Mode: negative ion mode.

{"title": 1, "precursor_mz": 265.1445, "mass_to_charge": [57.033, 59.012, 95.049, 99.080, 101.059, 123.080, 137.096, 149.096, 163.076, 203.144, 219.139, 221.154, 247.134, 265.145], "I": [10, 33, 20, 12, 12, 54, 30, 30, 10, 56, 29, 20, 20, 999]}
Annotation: The ion is C15H21O4-. CE 27.5.

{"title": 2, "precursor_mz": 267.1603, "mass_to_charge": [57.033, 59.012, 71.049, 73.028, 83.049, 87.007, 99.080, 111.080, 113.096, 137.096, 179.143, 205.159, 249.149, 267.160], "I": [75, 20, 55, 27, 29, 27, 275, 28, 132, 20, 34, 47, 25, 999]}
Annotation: The ion is C15H23O4-. CE 27.5.

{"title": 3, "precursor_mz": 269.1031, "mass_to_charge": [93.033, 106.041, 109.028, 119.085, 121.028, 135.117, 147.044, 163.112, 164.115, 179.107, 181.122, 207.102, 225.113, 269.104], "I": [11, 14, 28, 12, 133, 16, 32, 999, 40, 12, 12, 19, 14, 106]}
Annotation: The ion is C13H17O6-. CE 27.5.

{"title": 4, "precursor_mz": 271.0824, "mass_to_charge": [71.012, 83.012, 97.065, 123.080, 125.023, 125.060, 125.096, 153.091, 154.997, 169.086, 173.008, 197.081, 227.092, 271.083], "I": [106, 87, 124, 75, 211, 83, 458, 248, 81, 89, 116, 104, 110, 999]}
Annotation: Losses from the precursor: CO2 to 227.092, C2H2O3 to 197.081. CE 27.5.

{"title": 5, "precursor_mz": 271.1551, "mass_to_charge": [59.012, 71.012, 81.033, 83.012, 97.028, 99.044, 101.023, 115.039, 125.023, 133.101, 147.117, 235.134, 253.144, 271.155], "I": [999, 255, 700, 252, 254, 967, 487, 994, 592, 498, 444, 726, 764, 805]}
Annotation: The ion is C14H23O5-. CE 27.5.

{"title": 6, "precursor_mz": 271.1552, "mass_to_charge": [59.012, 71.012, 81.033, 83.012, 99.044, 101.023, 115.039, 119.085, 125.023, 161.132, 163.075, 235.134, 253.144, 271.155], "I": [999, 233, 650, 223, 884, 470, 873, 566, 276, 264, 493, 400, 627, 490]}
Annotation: The ion is C14H23O5-. CE 27.5.

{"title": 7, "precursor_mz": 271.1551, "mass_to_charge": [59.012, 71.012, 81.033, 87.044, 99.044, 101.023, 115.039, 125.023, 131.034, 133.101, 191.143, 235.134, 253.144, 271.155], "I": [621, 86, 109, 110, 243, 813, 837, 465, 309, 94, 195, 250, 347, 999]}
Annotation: C14H23O5-; most likely C14H24O5 as [M-H]-. No structure assigned. CE 27.5.

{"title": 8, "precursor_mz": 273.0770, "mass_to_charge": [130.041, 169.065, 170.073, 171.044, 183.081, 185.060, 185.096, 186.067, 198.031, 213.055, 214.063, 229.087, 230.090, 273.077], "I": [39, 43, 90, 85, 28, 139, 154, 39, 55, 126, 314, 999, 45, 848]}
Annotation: Losses from the precursor: CO2 to 229.087, C2H4O2 to 213.055. Fragments with one fitting formula: 170.073 C10H8N3-. CE 27.5.

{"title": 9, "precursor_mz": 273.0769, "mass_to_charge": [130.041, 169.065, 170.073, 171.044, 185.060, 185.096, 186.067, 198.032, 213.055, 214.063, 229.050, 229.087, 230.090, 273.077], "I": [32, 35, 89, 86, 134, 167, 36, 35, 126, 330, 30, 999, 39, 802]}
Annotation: Losses from the precursor: CO2 to 229.087, C2H4O2 to 213.055. Fragments with one fitting formula: 170.073 C10H8N3-. CE 27.5.

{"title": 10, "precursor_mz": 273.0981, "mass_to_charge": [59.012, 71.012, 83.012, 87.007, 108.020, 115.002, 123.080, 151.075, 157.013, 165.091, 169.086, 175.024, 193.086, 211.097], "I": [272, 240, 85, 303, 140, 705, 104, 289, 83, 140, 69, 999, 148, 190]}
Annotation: Tentative composition C12H17O7-. This spectrum alone may not be enough to confirm it. CE 27.5.

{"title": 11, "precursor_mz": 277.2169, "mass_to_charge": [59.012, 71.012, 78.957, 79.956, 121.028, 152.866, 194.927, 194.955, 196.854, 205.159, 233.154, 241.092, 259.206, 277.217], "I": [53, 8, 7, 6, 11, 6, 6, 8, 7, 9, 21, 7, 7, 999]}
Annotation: The ion is C18H29O2-. CE 27.5.

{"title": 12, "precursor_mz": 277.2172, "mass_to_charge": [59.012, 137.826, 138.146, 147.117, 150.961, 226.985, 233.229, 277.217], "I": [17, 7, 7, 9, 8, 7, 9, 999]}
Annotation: The ion is C18H29O2-. CE 27.5.

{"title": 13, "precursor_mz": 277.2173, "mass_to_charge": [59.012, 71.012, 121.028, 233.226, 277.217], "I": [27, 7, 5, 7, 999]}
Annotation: The ion is C18H29O2-. CE 27.5.

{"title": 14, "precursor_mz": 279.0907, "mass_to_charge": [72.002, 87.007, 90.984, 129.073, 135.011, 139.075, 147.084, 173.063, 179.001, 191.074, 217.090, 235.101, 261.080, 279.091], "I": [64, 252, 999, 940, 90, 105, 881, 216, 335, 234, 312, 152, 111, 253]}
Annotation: Losses from the precursor: H2O to 261.080, CO2 to 235.101. CE 27.5.

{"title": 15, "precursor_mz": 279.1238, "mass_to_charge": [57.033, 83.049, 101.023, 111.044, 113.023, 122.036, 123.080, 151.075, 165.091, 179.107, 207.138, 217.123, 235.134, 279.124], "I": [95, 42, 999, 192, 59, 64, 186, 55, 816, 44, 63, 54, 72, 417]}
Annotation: The ion is C15H19O5-. CE 27.5.

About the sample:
Source given for the study: Ginkgo biloba
Acquired on: Q Exactive
Title: Reference metabolome of Ginkgo biloba, several tissues, redundant spectra removed
